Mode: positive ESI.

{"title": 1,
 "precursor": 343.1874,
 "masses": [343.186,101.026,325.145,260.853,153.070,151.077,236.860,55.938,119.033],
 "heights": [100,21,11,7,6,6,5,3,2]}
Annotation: Best ion formula, uncertain: C19H28NaO4+. A better scan would help confirm this. RT 1186 s.

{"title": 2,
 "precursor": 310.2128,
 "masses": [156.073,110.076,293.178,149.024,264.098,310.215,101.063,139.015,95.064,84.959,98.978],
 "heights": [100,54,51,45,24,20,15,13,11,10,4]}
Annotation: Composition C16H28N3O3+; not identified further. Some main peaks are unassigned, so the spectrum may be mixed. RT 1133 s.

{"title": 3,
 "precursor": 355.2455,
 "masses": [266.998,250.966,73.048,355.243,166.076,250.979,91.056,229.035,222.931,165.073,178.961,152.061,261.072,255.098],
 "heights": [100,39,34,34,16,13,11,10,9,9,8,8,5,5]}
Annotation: Best ion formula, uncertain: C18H36NaO5+. This ion alone may not settle the call. Some main peaks are unassigned, so the spectrum may be mixed. RT 1189 s.

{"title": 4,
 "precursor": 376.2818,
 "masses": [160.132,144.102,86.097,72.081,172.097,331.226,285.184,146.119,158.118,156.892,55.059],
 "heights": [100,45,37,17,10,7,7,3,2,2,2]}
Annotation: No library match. Candidate ion formulas, none certain: C23H38NO3+ 0.36. By mass alone: 86.097 C5H12N+, 72.081 C4H10N+. RT 1118 s.

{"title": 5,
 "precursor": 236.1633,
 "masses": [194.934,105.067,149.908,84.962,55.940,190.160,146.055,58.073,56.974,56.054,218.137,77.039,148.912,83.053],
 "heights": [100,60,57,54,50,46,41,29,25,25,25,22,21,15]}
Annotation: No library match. Formula: undetermined. By mass alone: 77.039 C6H5+. RT 1140 s.

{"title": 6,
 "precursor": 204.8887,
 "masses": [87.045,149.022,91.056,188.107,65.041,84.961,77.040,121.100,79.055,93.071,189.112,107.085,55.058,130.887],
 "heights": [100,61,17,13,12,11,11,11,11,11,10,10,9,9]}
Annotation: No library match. Formula: undetermined. RT 1182 s.

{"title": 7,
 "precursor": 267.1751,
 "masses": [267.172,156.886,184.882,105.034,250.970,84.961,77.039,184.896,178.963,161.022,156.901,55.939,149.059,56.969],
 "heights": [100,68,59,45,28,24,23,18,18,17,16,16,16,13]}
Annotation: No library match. Formula: undetermined. By mass alone: 77.039 C6H5+. RT 1167 s.

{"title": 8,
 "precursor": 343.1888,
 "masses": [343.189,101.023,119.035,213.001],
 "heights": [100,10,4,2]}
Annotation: Best ion formula, uncertain: C19H28NaO4+. RT 1117 s.
Annotated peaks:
- 101.023 C4H5O3+
- 119.035 C4H7O4+
- 343.189 C19H28NaO4+ precursor

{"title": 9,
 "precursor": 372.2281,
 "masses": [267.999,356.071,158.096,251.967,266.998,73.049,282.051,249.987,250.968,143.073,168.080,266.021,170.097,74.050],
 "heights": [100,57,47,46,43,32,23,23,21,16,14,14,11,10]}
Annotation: Best ion formula, uncertain: C21H30N3O3+. Some main peaks are unassigned, so the spectrum may be mixed. RT 1159 s.

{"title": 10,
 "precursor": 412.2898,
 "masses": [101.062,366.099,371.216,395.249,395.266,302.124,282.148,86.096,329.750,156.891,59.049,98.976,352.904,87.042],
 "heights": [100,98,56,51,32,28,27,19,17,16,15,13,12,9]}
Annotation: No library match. Formula: undetermined. Precursor loses NH3 to 395.266. By mass alone: 86.096 C5H12N+, 59.049 C3H7O+. RT 1174 s.

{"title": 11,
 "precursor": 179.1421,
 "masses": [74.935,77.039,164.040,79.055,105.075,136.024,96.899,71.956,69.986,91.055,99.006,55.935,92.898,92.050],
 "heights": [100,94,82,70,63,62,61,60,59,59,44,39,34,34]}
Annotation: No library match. Formula: undetermined. By mass alone: 79.055 C6H7+, 77.039 C6H5+. RT 1153 s.

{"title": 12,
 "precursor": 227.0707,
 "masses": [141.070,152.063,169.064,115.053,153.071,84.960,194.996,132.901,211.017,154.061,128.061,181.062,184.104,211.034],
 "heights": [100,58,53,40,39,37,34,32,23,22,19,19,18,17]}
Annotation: Composition C14H11O3+; not identified further. RT 1158 s.

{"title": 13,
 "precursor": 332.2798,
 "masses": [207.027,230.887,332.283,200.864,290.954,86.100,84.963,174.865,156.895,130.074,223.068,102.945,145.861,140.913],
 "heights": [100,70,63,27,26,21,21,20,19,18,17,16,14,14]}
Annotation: Best ion formula, uncertain: C18H38NO4+. This spectrum alone may not be enough to confirm it. Some main peaks are unassigned, so the spectrum may be mixed. RT 1108 s.

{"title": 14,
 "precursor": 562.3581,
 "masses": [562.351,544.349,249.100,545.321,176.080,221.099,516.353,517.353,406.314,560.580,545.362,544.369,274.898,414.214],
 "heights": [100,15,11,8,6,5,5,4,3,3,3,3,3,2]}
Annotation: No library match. Formula: undetermined. Precursor loses H2O to 544.349, CH2O2 to 516.353. RT 1191 s.

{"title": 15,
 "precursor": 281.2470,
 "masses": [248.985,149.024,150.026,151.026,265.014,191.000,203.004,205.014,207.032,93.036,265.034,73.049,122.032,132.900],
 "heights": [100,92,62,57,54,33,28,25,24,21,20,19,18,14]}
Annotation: Best ion formula, uncertain: C18H33O2+. This spectrum alone may not be enough to confirm it. Some main peaks are unassigned, so the spectrum may be mixed. RT 1129 s.

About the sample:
Source given for the study: vinegar
MS platform: Agilent 5977B,  TripleTOF5600
Sample metadata: material: commercial vinegar
Title: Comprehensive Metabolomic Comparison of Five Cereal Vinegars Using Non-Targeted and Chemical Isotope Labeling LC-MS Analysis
